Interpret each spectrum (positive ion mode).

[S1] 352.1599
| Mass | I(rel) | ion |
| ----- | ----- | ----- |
| 117.0543 | 7 | C5H9O3+ |
| 149.0959 | 5 | C10H13O+ |
| 159.0650 | 100 | C7H11O4+ |
| 232.0981 | 6 |  |
| 245.0924 | 6 |  |
| 246.0953 | 16 |  |
| 246.1151 | 6 |  |
| 248.0956 | 11 |  |
| 250.0761 | 5 |  |
| 260.0929 | 8 |  |
| 278.1032 | 5 |  |
| 282.1597 | 8 |  |
| 292.1560 | 5 |  |
| 320.1498 | 9 |  |
| 334.1663 | 13 |  |
Which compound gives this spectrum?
Likely formula C14H22O9 ([M+NH4]+, ion C14H26NO9+). This scan alone may not settle the call. Estimated probability 0.92. tR 9.4 min.
Candidates for C14H22O9 [M+NH4]+, with the chance of each: 0.16 [2-acetyloxy-3-(2,3-diacetyloxypropoxy)propyl] acetate, CC(=O)OCC(COCC(COC(C)=O)OC(C)=O)OC(C)=O; 0.09 CC(=O)OCC(COC(C)=O)OC(COC(C)=O)COC(C)=O; 0.03 CC(=O)OCC(COC(C)=O)OCC(COC(C)=O)OC(C)=O; 0.72 not listed

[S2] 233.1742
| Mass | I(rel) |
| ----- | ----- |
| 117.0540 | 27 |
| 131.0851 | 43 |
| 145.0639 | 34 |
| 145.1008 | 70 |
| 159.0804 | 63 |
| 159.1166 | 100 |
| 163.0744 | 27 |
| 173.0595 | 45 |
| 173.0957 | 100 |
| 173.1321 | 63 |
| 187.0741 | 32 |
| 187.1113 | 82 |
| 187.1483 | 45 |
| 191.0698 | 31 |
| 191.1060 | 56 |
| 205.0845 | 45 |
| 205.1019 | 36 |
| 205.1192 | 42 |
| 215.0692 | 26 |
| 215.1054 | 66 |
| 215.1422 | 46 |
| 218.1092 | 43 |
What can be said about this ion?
Fragments with one fitting formula: 117.0540 C5H9O3+. tR 9.4 min.

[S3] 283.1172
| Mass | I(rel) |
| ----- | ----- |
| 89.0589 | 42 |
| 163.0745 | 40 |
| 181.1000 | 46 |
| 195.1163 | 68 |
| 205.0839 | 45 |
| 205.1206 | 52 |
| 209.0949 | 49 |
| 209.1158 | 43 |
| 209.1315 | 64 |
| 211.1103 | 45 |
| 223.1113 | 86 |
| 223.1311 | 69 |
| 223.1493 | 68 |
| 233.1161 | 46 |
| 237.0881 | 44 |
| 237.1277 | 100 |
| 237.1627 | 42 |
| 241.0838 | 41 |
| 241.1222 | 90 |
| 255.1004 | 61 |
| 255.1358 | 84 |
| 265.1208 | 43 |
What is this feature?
Best ion formula, uncertain: C14H19O6+. This scan alone may not settle the call. tR 9.4 min.

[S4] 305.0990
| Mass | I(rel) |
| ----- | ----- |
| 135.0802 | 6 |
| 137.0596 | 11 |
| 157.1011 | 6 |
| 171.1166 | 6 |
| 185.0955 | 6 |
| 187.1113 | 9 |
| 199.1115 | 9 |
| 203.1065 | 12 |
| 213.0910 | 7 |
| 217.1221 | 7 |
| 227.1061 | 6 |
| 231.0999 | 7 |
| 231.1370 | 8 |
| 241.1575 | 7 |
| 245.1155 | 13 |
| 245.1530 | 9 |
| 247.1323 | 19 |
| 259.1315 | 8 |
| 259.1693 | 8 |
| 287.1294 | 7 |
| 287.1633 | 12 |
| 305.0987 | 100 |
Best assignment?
Best ion formula, uncertain: C14H18NaO6+. This scan alone may not settle the call. tR 9.6 min.

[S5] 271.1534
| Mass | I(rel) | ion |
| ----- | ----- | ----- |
| 69.0696 | 38 | C5H9+ |
| 87.0802 | 16 | C5H11O+ |
| 99.0074 | 39 | C4H3O3+ |
| 105.0696 | 13 | C8H9+ |
| 106.0728 | 8 |  |
| 117.0180 | 26 | C4H5O4+ |
| 149.0233 | 6 | C8H5O3+ |
| 150.0265 | 4 |  |
| 185.0806 | 100 | C9H13O4+ |
| 211.1111 | 4 |  |
| 225.1270 | 3 |  |
| 271.1530 | 11 | precursor |
What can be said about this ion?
Best ion formula, uncertain: C14H23O5+. Estimated probability 0.57. tR 9.9 min.

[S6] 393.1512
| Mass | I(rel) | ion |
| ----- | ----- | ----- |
| 69.0697 | 1 |  |
| 109.0647 | 1 | C7H9O+ |
| 135.0801 | 1 | C9H11O+ |
| 139.0734 | 1 | C6H12NaO2+ |
| 149.0231 | 5 | C8H5O3+ |
| 173.0960 | 1 | C12H13O+ |
| 182.0576 | 1 |  |
| 185.0962 | 1 | C13H13O+ |
| 189.0546 | 1 | C11H9O3+ |
| 193.0493 | 9 | C10H9O4+ |
| 194.0530 | 1 |  |
| 199.1119 | 1 | C14H15O+ |
| 227.0838 | 2 |  |
| 227.1067 | 1 | C15H15O2+ |
| 233.0805 | 1 | C13H13O4+ |
| 255.1384 | 1 | C17H19O2+ |
| 259.1326 | 1 | C16H19O3+ |
| 269.1534 | 1 |  |
| 277.0679 | 14 | C12H14NaO6+ |
| 278.0709 | 2 |  |
| 347.1495 | 1 |  |
| 393.1521 | 100 | precursor |
What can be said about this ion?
Best ion formula, uncertain: C18H26NaO8+. Estimated probability 0.51. tR 10.0 min.

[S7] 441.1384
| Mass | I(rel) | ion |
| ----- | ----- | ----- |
| 143.0337 | 16 | C6H7O4+ |
| 149.0231 | 37 | C8H5O3+ |
| 193.0493 | 100 | C10H9O4+ |
| 194.0527 | 9 |  |
| 255.0857 | 8 | C12H15O6+ |
| 281.1017 | 38 | C14H17O6+ |
| 282.1053 | 5 |  |
| 335.0758 | 6 | C16H15O8+ |
| 379.1020 | 25 | C18H19O9+ |
| 380.1053 | 4 |  |
Annotation?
Likely formula C20H24O11 ([M+H]+, ion C20H25O11+). Estimated probability 0.89. tR 10.2 min.

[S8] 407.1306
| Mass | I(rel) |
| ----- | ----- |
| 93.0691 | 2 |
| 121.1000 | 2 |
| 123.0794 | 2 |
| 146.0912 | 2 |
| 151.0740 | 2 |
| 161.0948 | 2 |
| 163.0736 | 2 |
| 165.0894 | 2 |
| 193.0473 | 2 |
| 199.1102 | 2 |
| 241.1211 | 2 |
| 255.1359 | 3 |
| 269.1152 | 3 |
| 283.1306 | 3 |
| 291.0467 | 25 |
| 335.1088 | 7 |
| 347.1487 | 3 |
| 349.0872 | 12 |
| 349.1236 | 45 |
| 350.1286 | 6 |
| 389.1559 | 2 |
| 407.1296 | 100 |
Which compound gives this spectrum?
Likely formula C18H24O9 ([M+Na]+, ion C18H24NaO9+). tR 10.5 min.

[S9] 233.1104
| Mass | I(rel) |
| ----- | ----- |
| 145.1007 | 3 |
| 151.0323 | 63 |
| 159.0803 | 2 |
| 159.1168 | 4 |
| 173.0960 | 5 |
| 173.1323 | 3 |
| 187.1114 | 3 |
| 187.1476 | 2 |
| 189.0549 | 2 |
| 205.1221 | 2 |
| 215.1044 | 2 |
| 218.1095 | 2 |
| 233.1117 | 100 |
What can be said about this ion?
Candidate ion formulas, none certain: C13H17N2S+ (score 0.53, explains 44%). The first would be C13H16N2S as [M+H]+. Assuming C13H17N2S+: peaks explained: 173.1323 C13H17+, 159.1168 C12H15+, 151.0323 C7H7N2S+, 145.1007 C11H13+. tR 10.6 min.

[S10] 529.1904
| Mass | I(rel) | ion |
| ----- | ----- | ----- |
| 99.0436 | 11 | C5H7O2+ |
| 143.0338 | 16 | C6H7O4+ |
| 149.0230 | 36 | C8H5O3+ |
| 175.0390 | 3 |  |
| 182.1537 | 55 |  |
| 183.1575 | 7 |  |
| 193.0493 | 100 | C10H9O4+ |
| 195.1615 | 3 |  |
| 231.0858 | 16 | C10H15O6+ |
| 237.0751 | 14 | C12H13O5+ |
| 255.0841 | 6 |  |
| 266.2110 | 5 |  |
| 281.1015 | 69 | C14H17O6+ |
| 335.0756 | 27 | C16H15O8+ |
| 379.1019 | 62 | C18H19O9+ |
| 423.1276 | 29 | C20H23O10+ |
| 467.1555 | 3 |  |
| 529.1961 | 4 | precursor |
Annotation?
Likely formula C24H32O13 ([M+H]+, ion C24H33O13+). Estimated probability 0.80. tR 10.6 min.

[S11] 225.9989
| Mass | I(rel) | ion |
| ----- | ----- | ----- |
| 179.9935 | 100 | C8H6NS2+ |
| 198.0041 | 6 | C8H8NOS2+ |
| 207.9884 | 73 | C9H6NOS2+ |
| 225.9990 | 27 | precursor |
Identity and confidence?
[M+H]+ of C9H7NO2S2, probably 2-(1,3-benzothiazol-2-ylsulfanyl)acetic acid, O=C(O)CSc1nc2ccccc2s1. Class: Benzothiazoles. Estimated probability 0.79. tR 10.7 min.
Candidates for C9H7NO2S2 [M+H]+, with the chance of each: 0.79 2-(1,3-benzothiazol-2-ylsulfanyl)acetic acid, O=C(O)CSc1nc2ccccc2s1; 0.21 not listed

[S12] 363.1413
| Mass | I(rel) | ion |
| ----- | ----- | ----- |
| 105.0696 | 3 | C8H9+ |
| 109.0645 | 3 | C7H9O+ |
| 147.0801 | 3 | C10H11O+ |
| 201.0906 | 3 | C13H13O2+ |
| 215.1071 | 4 | C14H15O2+ |
| 229.1216 | 4 | C15H17O2+ |
| 241.1221 | 3 | C16H17O2+ |
| 243.1008 | 3 | C15H15O3+ |
| 243.1379 | 3 | C16H19O2+ |
| 257.1534 | 4 |  |
| 267.1373 | 3 |  |
| 271.1320 | 4 | C17H19O3+ |
| 271.1694 | 3 |  |
| 285.1105 | 4 | C17H17O4+ |
| 285.1480 | 3 |  |
| 299.1642 | 6 |  |
| 303.1240 | 3 |  |
| 303.1594 | 5 |  |
| 317.1749 | 3 |  |
| 327.1630 | 3 |  |
| 345.1705 | 5 |  |
| 363.1415 | 100 | precursor |
Which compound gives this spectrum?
Likely formula C17H24O7 ([M+Na]+, ion C17H24NaO7+). Class: Benzene and substituted derivatives. This ion alone may not settle the call. Estimated probability 0.89. tR 10.7 min.

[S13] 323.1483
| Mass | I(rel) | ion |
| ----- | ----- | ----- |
| 69.0696 | 9 | C5H9+ |
| 133.0283 | 6 | C8H5O2+ |
| 149.0232 | 100 | C8H5O3+ |
| 163.0389 | 7 | C9H7O3+ |
| 189.0545 | 22 | C11H9O3+ |
| 193.0494 | 49 | C10H9O4+ |
| 207.0650 | 27 | C11H11O4+ |
| 217.0857 | 46 | C13H13O3+ |
| 255.0861 | 20 | C12H15O6+ |
| 261.1119 | 8 | C15H17O4+ |
| 323.1479 | 18 | precursor |
What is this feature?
Likely formula C17H22O6 ([M+H]+, ion C17H23O6+). Class: Benzene and substituted derivatives. Estimated probability 0.85. tR 10.8 min.

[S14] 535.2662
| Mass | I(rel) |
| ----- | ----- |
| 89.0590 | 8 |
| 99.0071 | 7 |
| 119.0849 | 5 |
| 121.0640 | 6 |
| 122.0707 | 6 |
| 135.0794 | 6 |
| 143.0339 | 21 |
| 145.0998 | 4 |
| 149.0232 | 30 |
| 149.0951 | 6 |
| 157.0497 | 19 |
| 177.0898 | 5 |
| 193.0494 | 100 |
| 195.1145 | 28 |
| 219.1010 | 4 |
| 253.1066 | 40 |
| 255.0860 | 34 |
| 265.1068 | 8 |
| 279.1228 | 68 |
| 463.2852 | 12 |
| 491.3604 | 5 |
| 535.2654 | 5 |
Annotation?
Fragments with one fitting formula: 157.0497 C7H9O4+, 143.0339 C6H7O4+, 122.0707 C6H8N3+, 119.0849 C9H11+, 99.0071 C4H3O3+. tR 10.9 min.

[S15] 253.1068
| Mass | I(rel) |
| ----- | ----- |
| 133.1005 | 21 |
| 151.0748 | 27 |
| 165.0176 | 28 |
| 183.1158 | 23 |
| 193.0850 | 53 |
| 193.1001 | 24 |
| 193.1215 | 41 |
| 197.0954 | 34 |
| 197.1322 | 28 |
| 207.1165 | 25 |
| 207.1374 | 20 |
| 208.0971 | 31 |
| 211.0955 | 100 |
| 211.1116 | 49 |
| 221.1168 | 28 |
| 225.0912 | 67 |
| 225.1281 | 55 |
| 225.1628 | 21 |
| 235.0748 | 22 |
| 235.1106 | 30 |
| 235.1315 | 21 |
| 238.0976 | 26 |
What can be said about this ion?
Neutral losses: C2H2O to 211.0955, C2H4O2 to 193.0850. Fragments with one fitting formula: 165.0176 C8H5O4+, 133.1005 C10H13+. tR 10.9 min.

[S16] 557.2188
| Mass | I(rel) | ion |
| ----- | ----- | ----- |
| 95.0851 | 7 | C7H11+ |
| 107.0851 | 6 | C8H11+ |
| 121.1008 | 7 | C9H13+ |
| 129.0518 | 6 | C4H10NaO3+ |
| 137.0958 | 6 | C9H13O+ |
| 149.0956 | 5 | C10H13O+ |
| 165.0903 | 7 | C10H13O2+ |
| 166.1220 | 8 |  |
| 212.1276 | 6 |  |
| 227.0523 | 100 | C8H12NaO6+ |
| 230.1376 | 12 |  |
| 237.0731 | 7 | C10H14NaO5+ |
| 255.0836 | 42 | C10H16NaO6+ |
| 325.0524 | 59 | C12H14NaO9+ |
| 325.1254 | 56 | C14H22NaO7+ |
| 343.0994 | 8 | C13H20NaO9+ |
| 343.1351 | 85 | C14H24NaO8+ |
| 353.1564 | 42 | C16H26NaO7+ |
| 441.1371 | 93 |  |
| 538.3364 | 7 |  |
| 539.3473 | 8 |  |
| 557.2200 | 45 | precursor |
What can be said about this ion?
Likely formula C24H38O13 ([M+Na]+, ion C24H38NaO13+). Estimated probability 0.88. tR 11.0 min.

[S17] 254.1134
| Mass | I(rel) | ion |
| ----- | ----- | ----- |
| 180.0401 | 23 | C7H6N3O3+ |
| 208.0713 | 100 | C9H10N3O3+ |
| 254.1095 | 4 |  |
Identity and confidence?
Likely formula C11H15N3O4 ([M+H]+, ion C11H16N3O4+). Estimated probability 0.75. tR 11.0 min.
Candidates for C11H15N3O4 [M+H]+, with the chance of each: 0.06 diethyl 2-[(1H-pyrazol-5-ylamino)methylidene]propanedioate, CCOC(=O)C(=CNc1ccn[nH]1)C(=O)OCC; 0.05 diethyl 2,6-diaminopyridine-3,5-dicarboxylate, CCOC(=O)c1cc(C(=O)OCC)c(N)nc1N; 0.89 not listed

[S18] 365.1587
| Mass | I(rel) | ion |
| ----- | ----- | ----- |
| 69.0696 | 12 | C5H9+ |
| 87.0801 | 4 | C5H11O+ |
| 193.0129 | 100 | C9H5O5+ |
| 211.0233 | 7 | C9H7O6+ |
| 243.0650 | 4 |  |
| 279.0859 | 18 | C14H15O6+ |
| 365.1574 | 13 | precursor |
Best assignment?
Best ion formula, uncertain: C19H25O7+. Estimated probability 0.83. tR 11.1 min.

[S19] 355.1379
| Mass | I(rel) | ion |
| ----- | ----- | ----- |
| 103.0387 | 10 | C4H7O3+ |
| 149.0232 | 100 | C8H5O3+ |
| 167.0337 | 13 | C8H7O4+ |
| 193.0494 | 37 | C10H9O4+ |
| 217.0852 | 5 | C13H13O3+ |
| 235.0957 | 3 |  |
| 253.1066 | 71 | C13H17O5+ |
| 269.0653 | 51 | C12H13O7+ |
| 279.1222 | 5 | C15H19O5+ |
What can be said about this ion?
Likely formula C17H22O8 ([M+H]+, ion C17H23O8+). Class: Benzene and substituted derivatives. Estimated probability 0.89. tR 11.1 min.

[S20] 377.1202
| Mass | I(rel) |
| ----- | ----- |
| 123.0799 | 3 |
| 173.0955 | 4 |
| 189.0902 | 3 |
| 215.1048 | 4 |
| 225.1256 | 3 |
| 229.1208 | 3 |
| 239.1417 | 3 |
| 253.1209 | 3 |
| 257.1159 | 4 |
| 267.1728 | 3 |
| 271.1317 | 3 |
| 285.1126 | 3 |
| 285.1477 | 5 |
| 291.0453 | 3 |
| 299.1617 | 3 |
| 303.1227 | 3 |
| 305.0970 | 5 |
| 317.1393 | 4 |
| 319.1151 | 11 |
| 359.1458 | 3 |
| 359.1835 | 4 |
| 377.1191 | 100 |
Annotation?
The ion is C17H22NaO8+. This scan alone may not settle the call. tR 11.2 min.

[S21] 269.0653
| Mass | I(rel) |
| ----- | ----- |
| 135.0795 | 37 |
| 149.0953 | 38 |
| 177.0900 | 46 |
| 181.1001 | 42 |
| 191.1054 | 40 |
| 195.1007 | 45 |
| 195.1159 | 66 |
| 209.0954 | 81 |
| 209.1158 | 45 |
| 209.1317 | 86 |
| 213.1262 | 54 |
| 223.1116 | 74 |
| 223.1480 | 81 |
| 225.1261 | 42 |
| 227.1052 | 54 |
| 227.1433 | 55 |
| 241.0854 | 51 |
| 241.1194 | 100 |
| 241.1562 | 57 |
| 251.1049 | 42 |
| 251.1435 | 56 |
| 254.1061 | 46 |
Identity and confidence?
Best ion formula, uncertain: C12H13O7+. This scan alone may not settle the call. tR 11.2 min.

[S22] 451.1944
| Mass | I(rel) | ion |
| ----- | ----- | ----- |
| 127.0745 | 4 | C7H11O2+ |
| 133.0996 | 4 |  |
| 139.0742 | 4 | C8H11O2+ |
| 141.0534 | 4 | C7H9O3+ |
| 145.1000 | 4 | C11H13+ |
| 149.0232 | 26 | C8H5O3+ |
| 159.1160 | 5 | C12H15+ |
| 163.0736 | 4 |  |
| 189.0538 | 15 | C11H9O3+ |
| 193.0493 | 57 | C10H9O4+ |
| 207.0632 | 6 |  |
| 217.0838 | 5 |  |
| 229.1210 | 4 | C15H17O2+ |
| 231.0996 | 4 |  |
| 233.0807 | 11 | C13H13O4+ |
| 251.0917 | 10 | C13H15O5+ |
| 255.0844 | 5 |  |
| 327.1590 | 4 | C20H23O4+ |
| 335.1068 | 4 |  |
| 359.1456 | 4 |  |
| 365.1209 | 4 |  |
| 451.1946 | 100 | precursor |
What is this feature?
Best ion formula, uncertain: C23H31O9+. This scan alone may not settle the call. Estimated probability 0.50. tR 11.4 min.

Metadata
Source given for the study: environmental samples
Instrument: Q Exactive
Preparation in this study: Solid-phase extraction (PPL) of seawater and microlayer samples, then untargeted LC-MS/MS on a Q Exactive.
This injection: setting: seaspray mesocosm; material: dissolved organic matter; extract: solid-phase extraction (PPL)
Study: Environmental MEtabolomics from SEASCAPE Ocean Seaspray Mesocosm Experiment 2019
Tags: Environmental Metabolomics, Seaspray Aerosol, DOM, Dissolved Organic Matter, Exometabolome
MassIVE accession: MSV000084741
